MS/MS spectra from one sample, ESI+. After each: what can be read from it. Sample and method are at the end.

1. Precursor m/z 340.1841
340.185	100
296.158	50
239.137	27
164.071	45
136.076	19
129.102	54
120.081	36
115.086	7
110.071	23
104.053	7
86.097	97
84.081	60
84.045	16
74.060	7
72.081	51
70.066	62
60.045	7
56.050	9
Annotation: Low-mass fragments fit 136.076 C8H10NO+, 129.102 C6H13N2O+, 120.081 C8H10N+, 115.086 C5H11N2O+, 110.071 C5H8N3+, 86.097 C5H12N+, 84.081 C5H10N+, 84.045 C4H6NO+, 74.060 C3H8NO+, 72.081 C4H10N+, 70.066 C4H8N+, 60.045 C2H6NO+, 56.050 C3H6N+. Commonly read as 136.076 (tyrosine immonium), 120.081 (phenylalanine immonium), 110.071 (histidine immonium), though other structures fit. Eluted at 2.4 min.

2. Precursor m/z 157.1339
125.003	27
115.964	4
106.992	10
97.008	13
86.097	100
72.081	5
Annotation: Ion C8H17N2O+, likely [M+H]+ of C8H16N2O; structure open. Confidence 0.75. Eluted at 2.0 min.
Peak formulas, by exact mass: 72.081: C4H10N+ loss of C4H7NO | 86.097: C5H12N+ loss of C3H5NO

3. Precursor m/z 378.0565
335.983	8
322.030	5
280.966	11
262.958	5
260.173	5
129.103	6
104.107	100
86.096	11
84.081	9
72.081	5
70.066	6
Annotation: Low-mass fragments fit 129.103 C6H13N2O+, 104.107 C5H14NO+, 86.096 C5H12N+, 84.081 C5H10N+, 72.081 C4H10N+, 70.066 C4H8N+. Commonly read as 104.107 (choline), though other structures fit. Eluted at 0.3 min.

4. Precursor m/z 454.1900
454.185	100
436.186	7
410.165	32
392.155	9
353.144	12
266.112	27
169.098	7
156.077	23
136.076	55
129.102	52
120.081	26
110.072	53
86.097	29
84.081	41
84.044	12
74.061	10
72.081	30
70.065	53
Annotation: Low-mass fragments fit 156.077 C6H10N3O2+, 136.076 C8H10NO+, 120.081 C8H10N+, 110.072 C5H8N3+, 86.097 C5H12N+, 84.081 C5H10N+, 84.044 C4H6NO+, 74.061 C3H8NO+, 72.081 C4H10N+, 70.065 C4H8N+. Commonly read as 136.076 (tyrosine immonium), 120.081 (phenylalanine immonium), 110.072 (histidine immonium), though other structures fit. Tentative formulas, best first: C23H28N5O3S+ (94% of fragment height). Eluted at 0.4 min.

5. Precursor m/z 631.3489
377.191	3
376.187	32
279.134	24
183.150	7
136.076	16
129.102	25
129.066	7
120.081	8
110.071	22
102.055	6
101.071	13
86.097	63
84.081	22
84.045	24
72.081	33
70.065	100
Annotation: Low-mass fragments fit 136.076 C8H10NO+, 129.102 C6H13N2O+, 129.066 C5H9N2O2+, 120.081 C8H10N+, 110.071 C5H8N3+, 102.055 C4H8NO2+, 101.071 C4H9N2O+, 86.097 C5H12N+, 84.081 C5H10N+, 84.045 C4H6NO+, 72.081 C4H10N+, 70.065 C4H8N+. Commonly read as 136.076 (tyrosine immonium), 110.071 (histidine immonium), 86.097 (leucine or isoleucine immonium), though other structures fit. Eluted at 2.7 min.

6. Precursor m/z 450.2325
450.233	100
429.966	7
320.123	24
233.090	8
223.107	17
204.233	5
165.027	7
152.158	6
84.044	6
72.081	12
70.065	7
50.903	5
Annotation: Ion formula probably C19H33N5NaO6+. Another ion of the same compound would help confirm this. Confidence 0.69. Eluted at 1.6 min.
Peak formulas, by exact mass: 70.065: C4H8N+ | 72.081: C4H10N+ | 84.044: C4H6NO+ | 165.027: C5H6N2NaO3+ | 233.090: C10H14N2NaO3+ | 450.233: precursor

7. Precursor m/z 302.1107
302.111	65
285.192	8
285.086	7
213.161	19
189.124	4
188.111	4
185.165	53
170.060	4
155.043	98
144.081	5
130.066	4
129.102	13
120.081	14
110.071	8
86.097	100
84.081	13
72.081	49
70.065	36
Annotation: Tentatively Phe-Asn, NC(=O)CC(NC(=O)C(N)Cc1ccccc1)C(=O)O or a related isomer (C13H17N3O4, [M+Na]+). Class: Carboxylic acids and derivatives. Confidence 0.56. Eluted at 0.8 min.
Peak formulas, by exact mass: 70.065: C4H8N+ | 72.081: C4H10N+ | 84.081: C5H10N+ | 86.097: C5H12N+ | 110.071: C5H8N3+ loss of C8H9NaO4 | 120.081: C8H10N+ loss of C5H7N2NaO4 | 129.102: C6H13N2O+ loss of C7H4NNaO3 | 130.066: C9H8N+ loss of C4H9N2NaO4 | 144.081: C10H10N+ loss of C3H7N2NaO4 | 155.043: C4H8N2NaO3+ loss of C9H9NO | 170.060: C11H8NO+ loss of C2H9N2NaO3 | 285.086: C13H14N2NaO4+ loss of NH3 | 302.111: precursor
Structure candidates for C13H17N3O4 [M+Na]+, most likely first: Phe-Asn, NC(=O)CC(NC(=O)C(N)Cc1ccccc1)C(=O)O, p=0.56 | something else, p=0.44

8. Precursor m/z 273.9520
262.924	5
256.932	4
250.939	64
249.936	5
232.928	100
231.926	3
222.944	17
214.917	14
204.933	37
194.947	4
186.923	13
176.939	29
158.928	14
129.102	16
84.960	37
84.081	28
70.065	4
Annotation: Reads as inorganic or metal-containing ion. Confidence 0.80. Eluted at 0.2 min.

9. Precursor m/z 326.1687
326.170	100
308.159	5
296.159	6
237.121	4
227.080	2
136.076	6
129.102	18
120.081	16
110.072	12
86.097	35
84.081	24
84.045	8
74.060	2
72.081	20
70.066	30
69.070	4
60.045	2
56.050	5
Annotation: Ion C13H25N3NaO5+, likely [M+Na]+ of C13H25N3O5; structure open. Another ion of the same compound would help confirm this. Confidence 0.81. Eluted at 2.3 min.
Peak formulas, by exact mass: 56.050: C3H6N+ | 60.045: C2H6NO+ | 69.070: C5H9+ | 70.066: C4H8N+ | 72.081: C4H10N+ | 74.060: C3H8NO+ | 84.045: C4H6NO+ | 84.081: C5H10N+ | 86.097: C5H12N+ | 110.072: C5H8N3+ | 120.081: C8H10N+ | 129.102: C6H13N2O+ loss of C7H12NNaO4 | 136.076: C8H10NO+ loss of C5H15N2NaO4 | 237.121: C10H18N2NaO3+ loss of C3H7NO2 | 296.159: C12H23N3NaO4+ loss of CH2O | 308.159: C13H23N3NaO4+ loss of H2O | 326.170: precursor

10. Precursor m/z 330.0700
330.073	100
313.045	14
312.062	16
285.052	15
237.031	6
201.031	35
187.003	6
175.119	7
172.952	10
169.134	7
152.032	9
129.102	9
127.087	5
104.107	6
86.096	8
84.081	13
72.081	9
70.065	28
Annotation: Losses from the precursor: NH3 to 313.045. Low-mass fragments fit 129.102 C6H13N2O+, 127.087 C6H11N2O+, 104.107 C5H14NO+, 86.096 C5H12N+, 84.081 C5H10N+, 72.081 C4H10N+, 70.065 C4H8N+. Commonly read as 104.107 (choline), 86.096 (leucine or isoleucine immonium), 84.081 (lysine or pipecolate immonium), though other structures fit. Eluted at 0.3 min.

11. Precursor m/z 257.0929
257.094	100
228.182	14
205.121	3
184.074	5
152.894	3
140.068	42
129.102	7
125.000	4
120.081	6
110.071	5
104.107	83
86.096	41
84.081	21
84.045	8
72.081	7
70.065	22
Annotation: Ion formula probably C9H18N2NaO3S+. Another ion of the same compound would help confirm this. Confidence 0.73. Eluted at 0.8 min.
Peak formulas, by exact mass: 70.065: C4H8N+ loss of C5H10NNaO3S | 72.081: C4H10N+ loss of C5H8NNaO3S | 84.045: C4H6NO+ loss of C5H12NNaO2S | 84.081: C5H10N+ loss of C4H8NNaO3S | 86.096: C5H12N+ loss of C4H6NNaO3S | 104.107: C5H14NO+ loss of C4H4NNaO2S | 120.081: C8H10N+ loss of CH8NNaO3S | 129.102: C6H13N2O+ loss of C3H5NaO2S | 140.068: C5H11NNaO2+ loss of C4H7NOS | 257.094: precursor

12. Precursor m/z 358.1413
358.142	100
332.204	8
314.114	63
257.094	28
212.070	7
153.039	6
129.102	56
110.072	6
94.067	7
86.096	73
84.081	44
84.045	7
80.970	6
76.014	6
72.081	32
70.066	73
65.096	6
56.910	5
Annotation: Low-mass fragments fit 129.102 C6H13N2O+, 86.096 C5H12N+, 84.081 C5H10N+, 84.045 C4H6NO+, 72.081 C4H10N+, 70.066 C4H8N+. Commonly read as 86.096 (leucine or isoleucine immonium), 84.081 (lysine or pipecolate immonium), 70.066 (proline immonium), though other structures fit. Eluted at 1.2 min.

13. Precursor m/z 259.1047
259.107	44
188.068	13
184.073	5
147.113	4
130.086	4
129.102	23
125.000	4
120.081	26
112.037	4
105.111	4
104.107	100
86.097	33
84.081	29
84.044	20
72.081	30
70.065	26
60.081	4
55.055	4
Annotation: Ion C12H16N2NaO3+, likely [M+Na]+ of C12H16N2O3; structure open. Class: Carboxylic acids and derivatives. Another ion of the same compound would help confirm this. Confidence 0.86. Eluted at 0.9 min.
Peak formulas, by exact mass: 55.055: C4H7+ | 70.065: C4H8N+ loss of C8H8NNaO3 | 72.081: C4H10N+ loss of C8H6NNaO3 | 84.044: C4H6NO+ loss of C8H10NNaO2 | 84.081: C5H10N+ loss of C7H6NNaO3 | 86.097: C5H12N+ loss of C7H4NNaO3 | 112.037: C3H7NNaO2+ loss of C9H9NO | 120.081: C8H10N+ loss of C4H6NNaO3 | 129.102: C6H13N2O+ loss of C6H3NaO2 | 130.086: C6H12NO2+ loss of C6H4NNaO | 184.073: C10H11NNaO+ loss of C2H5NO2 | 188.068: C9H11NNaO2+ loss of C3H5NO | 259.107: precursor

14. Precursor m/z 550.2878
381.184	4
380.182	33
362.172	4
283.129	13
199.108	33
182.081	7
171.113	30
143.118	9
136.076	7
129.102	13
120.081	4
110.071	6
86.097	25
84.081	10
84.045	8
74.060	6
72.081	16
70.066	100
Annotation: Low-mass fragments fit 171.113 C8H15N2O2+, 143.118 C7H15N2O+, 136.076 C8H10NO+, 129.102 C6H13N2O+, 110.071 C5H8N3+, 86.097 C5H12N+, 84.081 C5H10N+, 84.045 C4H6NO+, 74.060 C3H8NO+, 72.081 C4H10N+, 70.066 C4H8N+. Commonly read as 86.097 (leucine or isoleucine immonium), 70.066 (proline immonium), though other structures fit. Eluted at 2.6 min.

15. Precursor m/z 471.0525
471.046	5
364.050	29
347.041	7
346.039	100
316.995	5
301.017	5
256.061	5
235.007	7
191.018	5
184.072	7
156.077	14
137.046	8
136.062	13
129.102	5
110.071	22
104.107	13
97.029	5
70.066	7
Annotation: Low-mass fragments fit 156.077 C6H10N3O2+, 137.046 C5H5N4O+, 136.062 C5H6N5+, 110.071 C5H8N3+, 104.107 C5H14NO+, 70.066 C4H8N+. Commonly read as 110.071 (histidine immonium), though other structures fit. Eluted at 0.3 min.

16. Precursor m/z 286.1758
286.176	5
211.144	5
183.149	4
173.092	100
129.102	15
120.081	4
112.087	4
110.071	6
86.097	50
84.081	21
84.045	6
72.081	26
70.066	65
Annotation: Tentatively Ile-Pro-Gly, CCC(C)C(N)C(=O)N1CCCC1C(=O)NCC(=O)O or a related isomer (C13H23N3O4, [M+H]+). Class: Carboxylic acids and derivatives. Confidence 0.50. Eluted at 0.7 min.
Peak formulas, by exact mass: 70.066: C4H8N+ | 72.081: C4H10N+ | 84.045: C4H6NO+ | 84.081: C5H10N+ | 86.097: C5H12N+ | 110.071: C5H8N3+ loss of C8H16O4 | 120.081: C8H10N+ loss of C5H14N2O4 | 129.102: C6H13N2O+ loss of C7H11NO3 | 173.092: C7H13N2O3+ loss of C6H11NO | 183.149: C10H19N2O+ loss of C3H5NO3 | 211.144: C11H19N2O2+ loss of C2H5NO2 | 286.176: precursor
Structure candidates for C13H23N3O4 [M+H]+, most likely first: Leu-Pro-Gly, CC(C)CC(N)C(=O)N1CCCC1C(=O)NCC(=O)O, p=0.30 | Ile-Pro-Gly, CCC(C)C(N)C(=O)N1CCCC1C(=O)NCC(=O)O, p=0.10 | something else, p=0.60

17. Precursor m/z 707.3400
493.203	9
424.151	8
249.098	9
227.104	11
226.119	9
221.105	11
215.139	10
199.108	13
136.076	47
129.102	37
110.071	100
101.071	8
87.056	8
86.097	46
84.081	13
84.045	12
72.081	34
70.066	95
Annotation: Low-mass fragments fit 136.076 C8H10NO+, 129.102 C6H13N2O+, 110.071 C5H8N3+, 101.071 C4H9N2O+, 87.056 C3H7N2O+, 86.097 C5H12N+, 84.081 C5H10N+, 84.045 C4H6NO+, 72.081 C4H10N+, 70.066 C4H8N+. Commonly read as 136.076 (tyrosine immonium), 110.071 (histidine immonium), 86.097 (leucine or isoleucine immonium), though other structures fit. Eluted at 2.4 min.

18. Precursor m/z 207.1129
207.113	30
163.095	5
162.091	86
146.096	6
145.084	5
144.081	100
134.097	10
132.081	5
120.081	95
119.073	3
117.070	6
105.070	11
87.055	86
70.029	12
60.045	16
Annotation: Ion C11H15N2O2+, likely [M+H]+ of C11H14N2O2; structure open. Confidence 0.90. Eluted at 0.7 min.
Peak formulas, by exact mass: 60.045: C2H6NO+ loss of C9H9NO | 70.029: C3H4NO+ loss of C8H11NO | 87.055: C3H7N2O+ loss of C8H8O | 105.070: C8H9+ loss of C3H6N2O2 | 117.070: C9H9+ loss of C2H6N2O2 | 120.081: C8H10N+ loss of C3H5NO2 | 132.081: C9H10N+ loss of C2H5NO2 | 134.097: C9H12N+ loss of C2H3NO2 | 144.081: C10H10N+ loss of CH5NO2 | 146.096: C10H12N+ loss of CH3NO2 | 162.091: C10H12NO+ loss of CH3NO | 207.113: precursor
Structure candidates for C11H14N2O2 [M+H]+, most likely first: NC(=O)C1COC(c2ccccc2)CN1 (in silico), p=0.14 | something else, p=0.86

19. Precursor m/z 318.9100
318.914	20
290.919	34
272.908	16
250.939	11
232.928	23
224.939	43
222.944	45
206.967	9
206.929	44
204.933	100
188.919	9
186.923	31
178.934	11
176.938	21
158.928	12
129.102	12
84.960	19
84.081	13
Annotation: Reads as inorganic or metal-containing ion. Confidence 0.80. Eluted at 0.2 min.

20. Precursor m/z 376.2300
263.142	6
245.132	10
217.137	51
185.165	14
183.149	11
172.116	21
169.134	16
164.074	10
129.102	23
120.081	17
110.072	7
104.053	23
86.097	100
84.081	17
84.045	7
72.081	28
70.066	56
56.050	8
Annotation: Low-mass fragments fit 169.134 C9H17N2O+, 129.102 C6H13N2O+, 120.081 C8H10N+, 86.097 C5H12N+, 84.081 C5H10N+, 84.045 C4H6NO+, 72.081 C4H10N+, 70.066 C4H8N+, 56.050 C3H6N+. Commonly read as 120.081 (phenylalanine immonium), 86.097 (leucine or isoleucine immonium), 84.081 (lysine or pipecolate immonium), though other structures fit. Eluted at 3.0 min.

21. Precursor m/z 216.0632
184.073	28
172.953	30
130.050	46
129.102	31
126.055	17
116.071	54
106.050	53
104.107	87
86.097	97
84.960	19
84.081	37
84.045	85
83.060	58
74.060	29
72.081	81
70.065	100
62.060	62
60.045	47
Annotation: Likely glycerol-3-phosphoethanolamine, NCCOP(=O)(O)OCC(O)CO (C5H14NO6P, [M+H]+). Class: Glycerophospholipids. Another ion of the same compound would help confirm this. Confidence 0.75. Eluted at 0.3 min.
Peak formulas, by exact mass: 60.045: C2H6NO+ loss of C3H9O5P | 62.060: C2H8NO+ loss of C3H7O5P | 70.065: C4H8N+ loss of CH7O6P | 72.081: C4H10N+ loss of CH5O6P | 74.060: C3H8NO+ loss of C2H7O5P | 84.045: C4H6NO+ loss of CH9O5P | 84.081: C5H10N+ loss of H5O6P | 86.097: C5H12N+ loss of H3O6P | 104.107: C5H14NO+ loss of HO5P | 106.050: C3H8NO3+ loss of C2H7O3P | 116.071: C5H10NO2+ loss of H5O4P | 130.050: C5H8NO3+ loss of H7O3P

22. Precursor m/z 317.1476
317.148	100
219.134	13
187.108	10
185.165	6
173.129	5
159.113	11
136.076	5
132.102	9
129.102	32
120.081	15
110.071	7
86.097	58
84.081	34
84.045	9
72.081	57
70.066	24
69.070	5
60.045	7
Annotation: Ion formula probably C15H22N2NaO4+. Another ion of the same compound would help confirm this. Confidence 0.57. Eluted at 2.3 min.
Peak formulas, by exact mass: 60.045: C2H6NO+ | 69.070: C5H9+ | 70.066: C4H8N+ | 72.081: C4H10N+ | 84.045: C4H6NO+ | 84.081: C5H10N+ | 86.097: C5H12N+ | 120.081: C8H10N+ loss of C7H12NNaO4 | 129.102: C6H13N2O+ loss of C9H9NaO3 | 132.102: C6H14NO2+ loss of C9H8NNaO2 | 136.076: C8H10NO+ loss of C7H12NNaO3 | 159.113: C7H15N2O2+ loss of C8H7NaO2 | 173.129: C8H17N2O2+ loss of C7H5NaO2 | 187.108: C8H15N2O3+ loss of C7H7NaO | 219.134: C9H19N2O4+ loss of C6H3Na | 317.148: precursor

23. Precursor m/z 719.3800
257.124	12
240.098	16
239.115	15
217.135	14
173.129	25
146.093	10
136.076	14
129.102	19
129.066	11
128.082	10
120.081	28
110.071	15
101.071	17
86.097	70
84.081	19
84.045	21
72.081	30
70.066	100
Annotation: Ion formula probably C31H55N6O13+. The call may need more than this one scan. Confidence 0.62. Eluted at 3.0 min.
Peak formulas, by exact mass: 70.066: C4H8N+ | 72.081: C4H10N+ | 84.045: C4H6NO+ | 84.081: C5H10N+ | 86.097: C5H12N+ | 101.071: C4H9N2O+ | 110.071: C5H8N3+ | 120.081: C8H10N+ | 128.082: C5H10N3O+ | 129.066: C5H9N2O2+ | 129.102: C6H13N2O+ | 136.076: C8H10NO+ | 146.093: C5H12N3O2+ | 173.129: C8H17N2O2+ | 217.135: C13H17N2O+ | 239.115: C10H15N4O3+ | 240.098: C10H14N3O4+

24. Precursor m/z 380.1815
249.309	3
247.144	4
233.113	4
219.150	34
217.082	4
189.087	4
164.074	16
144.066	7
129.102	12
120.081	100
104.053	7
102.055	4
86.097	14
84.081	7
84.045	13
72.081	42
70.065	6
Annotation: Tentatively Val-Phe-Asp, CC(C)C(N)C(=O)NC(Cc1ccccc1)C(=O)NC(CC(=O)O)C(=O)O or a related isomer (C18H25N3O6, [M+H]+). Class: Polypeptides. Confidence 0.61. Eluted at 1.1 min.
Peak formulas, by exact mass: 70.065: C4H8N+ | 72.081: C4H10N+ | 84.045: C4H6NO+ | 84.081: C5H10N+ | 86.097: C5H12N+ | 102.055: C4H8NO2+ | 120.081: C8H10N+ | 129.102: C6H13N2O+ | 144.066: C6H10NO3+ | 219.150: C13H19N2O+ loss of C5H7NO5
Structure candidates for C18H25N3O6 [M+H]+, most likely first: Val-Phe-Asp, CC(C)C(N)C(=O)NC(Cc1ccccc1)C(=O)NC(CC(=O)O)C(=O)O, p=0.61 | something else, p=0.39

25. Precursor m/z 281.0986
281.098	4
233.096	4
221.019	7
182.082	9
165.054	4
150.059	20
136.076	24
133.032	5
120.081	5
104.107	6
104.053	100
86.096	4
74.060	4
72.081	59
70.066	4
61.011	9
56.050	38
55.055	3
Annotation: Tentatively H-met-met-oh, CSCCC(N)C(=O)NC(CCSC)C(=O)O or a related isomer (C10H20N2O3S2, [M+H]+). Class: Carboxylic acids and derivatives. Confidence 0.58. Eluted at 0.7 min.
Peak formulas, by exact mass: 56.050: C3H6N+ | 61.011: C2H5S+ | 70.066: C4H8N+ | 72.081: C4H10N+ | 86.096: C5H12N+ loss of C5H9NO3S2 | 104.053: C4H10NS+ loss of C6H11NO3S | 104.107: C5H14NO+ loss of C5H7NO2S2 | 120.081: C8H10N+ loss of C2H11NO3S2 | 133.032: C5H9O2S+ loss of C5H12N2OS | 136.076: C8H10NO+ loss of C2H11NO2S2 | 150.059: C5H12NO2S+ loss of C5H9NOS | 233.096: C9H17N2O3S+ loss of CH4S | 281.098: precursor
Structure candidates for C10H20N2O3S2 [M+H]+, most likely first: H-met-met-oh, CSCCC(N)C(=O)NC(CCSC)C(=O)O, p=0.58 | something else, p=0.42

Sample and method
Source: Mus musculus
Acquired on: Q Exactive
Method: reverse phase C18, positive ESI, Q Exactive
Extract: methanol-water (1:1)
Title: ABX 3D Mouse Plates 1-16
Accession: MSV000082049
